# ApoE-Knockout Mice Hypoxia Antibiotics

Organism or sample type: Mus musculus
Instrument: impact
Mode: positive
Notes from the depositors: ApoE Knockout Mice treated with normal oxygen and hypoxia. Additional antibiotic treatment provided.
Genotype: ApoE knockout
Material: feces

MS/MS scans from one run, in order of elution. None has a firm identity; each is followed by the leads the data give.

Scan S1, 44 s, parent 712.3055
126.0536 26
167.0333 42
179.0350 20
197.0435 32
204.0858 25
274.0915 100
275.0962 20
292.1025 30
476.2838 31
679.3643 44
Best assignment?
Unassigned.

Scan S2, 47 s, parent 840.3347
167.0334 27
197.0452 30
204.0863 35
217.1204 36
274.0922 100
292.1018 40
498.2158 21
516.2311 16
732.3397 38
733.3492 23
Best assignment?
Mass differences fit C12H20O10 to 516.2311.

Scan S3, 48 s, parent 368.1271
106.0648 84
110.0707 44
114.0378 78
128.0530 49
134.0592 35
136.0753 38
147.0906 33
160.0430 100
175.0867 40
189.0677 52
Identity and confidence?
C16H22N3O5S+; most likely C16H21N3O5S as [M+H]+. No structure assigned. Likely class: Carboxylic acids and derivatives. (p = 0.88).
Structure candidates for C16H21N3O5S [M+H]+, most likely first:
  CC1(C)SC(C(NC(=O)C(N)c2ccccc2)C(=O)O)NC1C(=O)O, p=0.48
  other, p=0.52
Peaks:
  189.0677 C7H13N2O2S+ loss of C9H9NO3
  175.0867 C10H11N2O+ loss of C6H11NO4S
  160.0430 C6H10NO2S+
  147.0906 C9H11N2+
  136.0753 C8H10NO+
  134.0592 C8H8NO+
  128.0530 C6H10NS+
  114.0378 C5H8NS+
  110.0707 C5H8N3+
  106.0648 C7H8N+

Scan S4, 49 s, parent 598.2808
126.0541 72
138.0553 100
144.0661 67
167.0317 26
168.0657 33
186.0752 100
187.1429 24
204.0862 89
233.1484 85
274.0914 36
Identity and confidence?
C24H44N3O14+; most likely C24H43N3O14 as [M+H]+. No structure assigned. Likely class: Organooxygen compounds. A better scan would help confirm this. (p = 0.93).
Structure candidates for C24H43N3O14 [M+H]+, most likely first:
  CCC(C)C(NC(=O)C(N)C(C)OC1OC(CO)C(O)C(OC2OC(CO)C(O)C(O)C2O)C1NC(C)=O)C(=O)O (in silico), p=0.07
  CC(=O)NC1C(OC(C)C(N)C(=O)NC(CC(C)C)C(=O)O)OC(CO)C(O)C1OC1OC(CO)C(O)C(O)C1O (in silico), p=0.03
  other, p=0.90
Peaks:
  274.0914 C11H16NO7+
  233.1484 C10H21N2O4+
  204.0862 C8H14NO5+
  187.1429 C9H19N2O2+
  186.0752 C8H12NO4+
  168.0657 C8H10NO3+
  167.0317 C6H5N3O3+•
  144.0661 C6H10NO3+
  138.0553 C7H8NO2+
  126.0541 C6H8NO2+

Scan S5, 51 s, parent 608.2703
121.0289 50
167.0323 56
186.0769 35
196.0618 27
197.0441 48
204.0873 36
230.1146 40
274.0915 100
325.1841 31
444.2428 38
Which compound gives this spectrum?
No annotation.

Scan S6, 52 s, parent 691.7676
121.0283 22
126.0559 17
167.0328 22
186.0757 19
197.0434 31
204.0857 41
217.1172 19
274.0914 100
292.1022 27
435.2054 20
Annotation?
Unknown.

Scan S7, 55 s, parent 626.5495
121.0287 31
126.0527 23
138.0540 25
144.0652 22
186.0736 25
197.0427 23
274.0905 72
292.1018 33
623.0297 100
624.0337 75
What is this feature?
Fragments with one fitting formula: 144.0652 C6H10NO3+.

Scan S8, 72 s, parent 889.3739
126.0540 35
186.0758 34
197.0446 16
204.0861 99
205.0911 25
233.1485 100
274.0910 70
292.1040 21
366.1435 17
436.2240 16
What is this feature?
Tentative composition C35H61N4O22+. (p = 0.71).
Peaks:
  366.1435 C20H20N3O4+
  274.0910 C11H16NO7+
  233.1485 C10H21N2O4+
  204.0861 C8H14NO5+
  186.0758 C8H12NO4+
  126.0540 C6H8NO2+

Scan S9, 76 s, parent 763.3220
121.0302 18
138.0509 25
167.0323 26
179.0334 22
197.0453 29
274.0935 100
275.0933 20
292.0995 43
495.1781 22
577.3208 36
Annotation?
No annotation.

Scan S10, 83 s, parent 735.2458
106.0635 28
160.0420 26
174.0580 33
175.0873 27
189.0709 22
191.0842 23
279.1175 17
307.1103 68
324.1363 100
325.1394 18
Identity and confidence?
Tentative composition C32H43N6O10S2+. Likely class: Carboxylic acids and derivatives. (p = 0.89).
Structure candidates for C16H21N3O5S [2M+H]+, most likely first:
  CC1(C)SC(C(NC(=O)C(N)c2ccccc2)C(=O)O)NC1C(=O)O, p=0.30
  other, p=0.70
Peaks:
  175.0873 C10H11N2O+
  174.0580 C7H12NO2S+
  160.0420 C6H10NO2S+

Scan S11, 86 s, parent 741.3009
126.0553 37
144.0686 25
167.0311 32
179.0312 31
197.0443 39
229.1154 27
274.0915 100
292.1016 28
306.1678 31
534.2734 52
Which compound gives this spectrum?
Fragments with one fitting formula: 126.0553 C6H8NO2+.

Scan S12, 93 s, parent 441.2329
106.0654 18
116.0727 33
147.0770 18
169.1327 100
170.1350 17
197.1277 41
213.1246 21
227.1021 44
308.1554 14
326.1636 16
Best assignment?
Tentative composition C20H33N4O7+. A better scan would help confirm this. (p = 0.90).
Peaks:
  326.1636 C19H22N2O3+•
  227.1021 C10H15N2O4+
  213.1246 C13H15N3+•
  197.1277 C10H17N2O2+
  169.1327 C9H17N2O+
  147.0770 C5H11N2O3+
  106.0654 C7H8N+

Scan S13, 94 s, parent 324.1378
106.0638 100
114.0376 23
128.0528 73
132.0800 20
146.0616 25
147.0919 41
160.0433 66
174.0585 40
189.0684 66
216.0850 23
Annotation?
Likely CC1(C)SC(CNC(=O)C(N)c2ccccc2)NC1C(=O)O (C15H21N3O3S, [M+H]+). (p = 0.76).
Structure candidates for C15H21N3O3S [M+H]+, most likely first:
  CC1(C)SC(CNC(=O)C(N)c2ccccc2)NC1C(=O)O, p=0.76
  other, p=0.24
Peaks:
  216.0850 C13H14NS+ loss of C2H8N2O3
  189.0684 C7H13N2O2S+ (*NCC1NC(C(=O)O)C(C)(C)S1)
  174.0585 C7H12NO2S+ (*CC1NC(C(=O)O)C(C)(C)S1)
  160.0433 C6H10NO2S+ (*C1NC(C(=O)O)C(C)(C)S1)
  147.0919 C9H11N2+ loss of C6H11NO3S
  132.0800 C9H10N+ loss of C6H12N2O3S
  128.0528 C6H10NS+ loss of C9H12N2O3
  114.0376 C5H8NS+
  106.0638 C7H8N+ (*C(N)c1ccccc1)

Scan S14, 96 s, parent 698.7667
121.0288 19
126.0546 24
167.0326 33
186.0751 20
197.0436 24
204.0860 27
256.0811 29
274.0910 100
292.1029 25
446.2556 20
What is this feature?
Unknown.

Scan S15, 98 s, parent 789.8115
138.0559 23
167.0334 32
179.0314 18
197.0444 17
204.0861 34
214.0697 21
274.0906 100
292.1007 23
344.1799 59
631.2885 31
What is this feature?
Unknown.

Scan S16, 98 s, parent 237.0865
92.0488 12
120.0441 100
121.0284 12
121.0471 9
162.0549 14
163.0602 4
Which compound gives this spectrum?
Likely 2-[(4-acetamidobenzoyl)amino]acetic acid, CC(=O)Nc1ccc(C(=O)NCC(=O)O)cc1 (C11H12N2O4, [M+H]+). Likely class: Benzene and substituted derivatives. (p = 0.74).
Structure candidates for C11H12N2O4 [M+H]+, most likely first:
  2-[(4-acetamidobenzoyl)amino]acetic acid, CC(=O)Nc1ccc(C(=O)NCC(=O)O)cc1, p=0.74
  other, p=0.26
Peaks:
  162.0549 C9H8NO2+ (*C(=O)c1ccc(NC(C)=O)cc1)
  121.0284 C7H5O2+ loss of C4H8N2O2
  120.0441 C7H6NO+ loss of C4H7NO3
  92.0488 C6H6N+ loss of C5H7NO4

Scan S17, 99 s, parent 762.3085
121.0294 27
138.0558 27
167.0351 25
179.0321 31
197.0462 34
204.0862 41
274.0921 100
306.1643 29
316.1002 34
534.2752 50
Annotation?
Fragments with one fitting formula: 138.0558 C7H8NO2+.

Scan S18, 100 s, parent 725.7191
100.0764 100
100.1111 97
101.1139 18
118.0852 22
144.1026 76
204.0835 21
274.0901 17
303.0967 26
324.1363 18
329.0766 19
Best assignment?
Fragments with one fitting formula: 144.1026 C7H14NO2+, 118.0852 C5H12NO2+, 100.1111 C6H14N+, 100.0764 C5H10NO+.

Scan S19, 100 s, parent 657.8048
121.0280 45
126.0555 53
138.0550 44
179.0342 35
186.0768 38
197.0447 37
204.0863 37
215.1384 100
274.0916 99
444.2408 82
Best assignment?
Fragments with one fitting formula: 126.0555 C6H8NO2+.

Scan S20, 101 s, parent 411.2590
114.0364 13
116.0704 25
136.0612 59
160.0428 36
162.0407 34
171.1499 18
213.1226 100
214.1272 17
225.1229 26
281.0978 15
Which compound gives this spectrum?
[M+H]+ of C20H34N4O5; probably CC(C)C(N)C(=O)NC(C(=O)N1CCCC1C(=O)N1CCCC1C(=O)O)C(C)C or a near isomer. Likely class: Polypeptides. (p = 0.71).
Structure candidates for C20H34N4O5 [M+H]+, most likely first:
  CC(C)C(N)C(=O)NC(C(=O)N1CCCC1C(=O)N1CCCC1C(=O)O)C(C)C, p=0.71
  other, p=0.29
Peaks:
  225.1229 C11H17N2O3+ loss of C9H18N2O2
  213.1226 C10H17N2O3+ loss of C10H18N2O2
  171.1499 C9H19N2O+
  136.0612 C4H10NO4+
  116.0704 C5H10NO2+

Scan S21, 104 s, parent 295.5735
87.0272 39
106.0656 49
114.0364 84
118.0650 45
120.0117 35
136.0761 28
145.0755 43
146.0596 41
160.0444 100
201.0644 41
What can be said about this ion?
Not annotated.

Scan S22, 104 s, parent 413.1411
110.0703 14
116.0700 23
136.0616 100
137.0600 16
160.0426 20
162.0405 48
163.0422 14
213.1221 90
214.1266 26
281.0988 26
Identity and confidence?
Tentatively N6-Threonylcarbamoyladenosine, CC(O)C(NC(=O)Nc1ncnc2c1ncn2C1OC(CO)C(O)C1O)C(=O)O (C15H20N6O8, [M+H]+). (p = 0.64).
Structure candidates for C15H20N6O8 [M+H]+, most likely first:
  N6-Threonylcarbamoyladenosine, CC(O)C(NC(=O)Nc1ncnc2c1ncn2C1OC(CO)C(O)C1O)C(=O)O, p=0.64
  CC(O)C(NC(=O)Nc1ncnc2c1ncn2C1(CO)OCC(O)C1O)C(=O)O, p=0.03
  other, p=0.33
Peaks:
  281.0988 C10H13N6O4+ loss of C5H8O4
  213.1221 C10H17N2O3+
  137.0600 C8H9O2+
  136.0616 C5H6N5+
  116.0700 C5H10NO2+
  110.0703 C5H8N3+

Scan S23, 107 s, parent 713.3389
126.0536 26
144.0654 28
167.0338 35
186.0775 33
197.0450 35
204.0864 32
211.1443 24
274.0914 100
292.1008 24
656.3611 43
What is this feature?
Fragments with one fitting formula: 144.0654 C6H10NO3+.

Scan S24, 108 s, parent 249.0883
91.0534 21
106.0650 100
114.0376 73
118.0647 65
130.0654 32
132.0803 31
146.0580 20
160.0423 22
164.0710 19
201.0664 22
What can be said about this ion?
Fragments with one fitting formula: 132.0803 C9H10N+, 130.0654 C9H8N+, 118.0647 C8H8N+, 106.0650 C7H8N+, 91.0534 C7H7+. Often a marker: 130.0654 (indole methylene), 91.0534 (benzyl or tropylium); isomers are possible.

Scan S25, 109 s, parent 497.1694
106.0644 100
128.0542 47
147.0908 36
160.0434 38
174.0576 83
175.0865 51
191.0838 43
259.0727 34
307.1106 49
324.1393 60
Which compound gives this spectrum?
Reads as calcium adduct ion (CaC17H35N3O9S+). (p = 0.57)

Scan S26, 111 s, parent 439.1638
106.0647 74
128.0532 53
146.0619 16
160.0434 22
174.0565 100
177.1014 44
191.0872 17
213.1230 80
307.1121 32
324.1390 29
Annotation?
C19H27N4O6S+; most likely C19H26N4O6S as [M+H]+. No structure assigned. Likely class: Carboxylic acids and derivatives. A better scan would help confirm this. (p = 0.85).
Peaks:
  307.1121 C15H19N2O3S+ loss of C4H8N2O3
  213.1230 C10H17N2O3+
  191.0872 C12H15S+
  177.1014 C10H13N2O+
  160.0434 C6H10NO2S+
  128.0532 C6H10NS+
  106.0647 C7H8N+

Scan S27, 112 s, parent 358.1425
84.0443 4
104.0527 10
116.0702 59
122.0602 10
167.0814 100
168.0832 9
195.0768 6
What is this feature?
C15H24N3O5S+; most likely C15H23N3O5S as [M+H]+. No structure assigned. (p = 0.84).
Structure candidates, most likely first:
  CSCCC(NC(=O)C1CCC(=O)N1)C(=O)N1CCCC1C(=O)O as [M+H]+ (in silico), p=0.20
  Glu-Met-Pro, CSCCC(NC(=O)C(N)CCC(=O)O)C(=O)N1CCCC1C(=O)O as [M+H-H2O]+, p=0.04
  other, p=0.76
Peaks:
  195.0768 C9H11N2O3+ loss of C6H13NO2S
  167.0814 C8H11N2O2+ loss of C7H13NO3S
  122.0602 C7H8NO+
  116.0702 C5H10NO2+
  104.0527 C4H10NS+
  84.0443 C4H6NO+

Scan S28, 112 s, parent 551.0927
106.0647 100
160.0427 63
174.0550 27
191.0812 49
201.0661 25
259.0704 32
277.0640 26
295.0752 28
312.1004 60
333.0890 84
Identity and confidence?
Fragments with one fitting formula: 106.0647 C7H8N+.

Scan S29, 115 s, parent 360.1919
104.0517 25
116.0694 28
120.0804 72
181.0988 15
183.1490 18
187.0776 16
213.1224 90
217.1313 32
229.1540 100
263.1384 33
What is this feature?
C19H26N3O4+; most likely C19H25N3O4 as [M+H]+. No structure assigned. (p = 0.73).
Structure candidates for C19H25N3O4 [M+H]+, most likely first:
  Phe-Pro-Pro, NC(Cc1ccccc1)C(=O)N1CCCC1C(=O)N1CCCC1C(=O)O, p=0.18
  Pro-Phe-Pro, O=C(NC(Cc1ccccc1)C(=O)N1CCCC1C(=O)O)C1CCCN1, p=0.03
  other, p=0.79
Peaks:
  263.1384 C14H19N2O3+ loss of C5H7NO
  229.1540 C11H21N2O3+ loss of C8H5NO
  213.1224 C10H17N2O3+ loss of C9H9NO
  183.1490 C10H19N2O+ loss of C9H7NO3
  120.0804 C8H10N+
  116.0694 C5H10NO2+

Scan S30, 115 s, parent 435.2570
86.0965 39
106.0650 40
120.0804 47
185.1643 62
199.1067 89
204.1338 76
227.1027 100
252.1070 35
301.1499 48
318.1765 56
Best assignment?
Fragments with one fitting formula: 120.0804 C8H10N+, 106.0650 C7H8N+, 86.0965 C5H12N+. Often a marker: 120.0804 (phenylalanine immonium), 86.0965 (leucine or isoleucine immonium); isomers are possible.
